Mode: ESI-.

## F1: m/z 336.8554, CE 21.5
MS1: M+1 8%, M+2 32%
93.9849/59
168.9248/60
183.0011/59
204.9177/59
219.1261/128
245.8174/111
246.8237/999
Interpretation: Likely inorganic or metal-containing ion. A better scan would help confirm this. Elutes at 1054 s.

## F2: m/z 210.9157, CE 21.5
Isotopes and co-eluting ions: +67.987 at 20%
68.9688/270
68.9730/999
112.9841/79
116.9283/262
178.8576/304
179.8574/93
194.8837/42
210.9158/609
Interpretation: Likely inorganic or metal-containing ion. Elutes at 1053 s.

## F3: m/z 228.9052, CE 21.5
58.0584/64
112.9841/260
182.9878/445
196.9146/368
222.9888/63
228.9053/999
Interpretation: Likely inorganic or metal-containing ion. The spectrum may be mixed. Elutes at 1054 s.

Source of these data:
Species: Solanum lycopersicum
Mass spectrometer: Thermo Q Exactive Plus Orbitrap
Run details: treatment: hypoxia (48 h waterlogging); method: C30 reversed phase, negative mode; strain: Moneymaker; extract: isopropanol/chloroform/methanol lipid extraction; material: roots; chromatography: Reversed phase; Thermo Accucore C30 (150 x 2.1mm,2.6um)
Title: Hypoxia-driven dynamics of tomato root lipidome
